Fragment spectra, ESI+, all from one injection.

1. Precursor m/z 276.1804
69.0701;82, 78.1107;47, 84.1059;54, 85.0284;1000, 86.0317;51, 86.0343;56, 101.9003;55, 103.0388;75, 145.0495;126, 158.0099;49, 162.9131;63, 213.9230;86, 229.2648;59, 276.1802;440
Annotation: Composition C13H26NO5+; not identified further. This scan alone may not settle the call. (p = 0.98). Retention 54 s.
Peak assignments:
- 69.0701 C5H9+
- 85.0284 C4H5O2+
- 103.0388 C4H7O3+
- 145.0495 C6H9O4+
- 276.1802 precursor

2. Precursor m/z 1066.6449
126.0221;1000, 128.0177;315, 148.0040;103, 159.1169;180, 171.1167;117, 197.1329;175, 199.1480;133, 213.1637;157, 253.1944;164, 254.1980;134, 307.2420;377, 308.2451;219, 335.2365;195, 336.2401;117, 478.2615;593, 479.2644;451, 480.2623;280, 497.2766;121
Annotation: By mass alone: 171.1167 C13H15+, 159.1169 C12H15+. Retention 204 s.

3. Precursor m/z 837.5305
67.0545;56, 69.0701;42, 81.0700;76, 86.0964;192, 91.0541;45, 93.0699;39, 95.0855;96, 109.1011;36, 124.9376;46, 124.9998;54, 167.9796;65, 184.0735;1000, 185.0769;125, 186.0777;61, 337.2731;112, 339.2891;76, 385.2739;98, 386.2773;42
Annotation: By mass alone: 95.0855 C7H11+, 86.0964 C5H12N+, 81.0700 C6H9+, 67.0545 C5H7+. Retention 393 s.

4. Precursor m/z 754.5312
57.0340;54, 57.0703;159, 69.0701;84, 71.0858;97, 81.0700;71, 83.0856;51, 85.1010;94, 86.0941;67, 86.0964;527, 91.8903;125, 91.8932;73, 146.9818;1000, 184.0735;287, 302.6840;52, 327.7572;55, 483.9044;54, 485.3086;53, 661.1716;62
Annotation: By mass alone: 86.0964 C5H12N+, 85.1010 C6H13+, 83.0856 C6H11+, 81.0700 C6H9+, 71.0858 C5H11+, 69.0701 C5H9+, 57.0703 C4H9+, 57.0340 C3H5O+. Retention 394 s.

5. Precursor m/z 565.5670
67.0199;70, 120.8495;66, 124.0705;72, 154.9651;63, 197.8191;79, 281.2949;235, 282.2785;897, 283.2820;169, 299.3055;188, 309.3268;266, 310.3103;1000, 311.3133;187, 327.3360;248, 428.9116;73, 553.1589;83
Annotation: [M+H]+ of C36H72N2O2; probably N-[2-(hexadecanoylamino)ethyl]octadecanamide, CCCCCCCCCCCCCCCCCC(=O)NCCNC(=O)CCCCCCCCCCCCCCC or a near isomer. Class: Fatty Acyls. (p = 0.73). Retention 484 s.
Possible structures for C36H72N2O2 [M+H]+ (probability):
- N-[2-(hexadecanoylamino)ethyl]octadecanamide, CCCCCCCCCCCCCCCCCC(=O)NCCNC(=O)CCCCCCCCCCCCCCC (0.73)
- not listed (0.27)
Peak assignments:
- 281.2949 C18H37N2+
- 282.2785 C18H36NO+
- 299.3055 C18H39N2O+
- 309.3268 C20H41N2+
- 310.3103 C20H40NO+
- 327.3360 C20H43N2O+

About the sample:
Species: Mus sp.
MS platform: Q Exactive
Material: small intestine lumen contents
Study: Mice GI lumen contents
MassIVE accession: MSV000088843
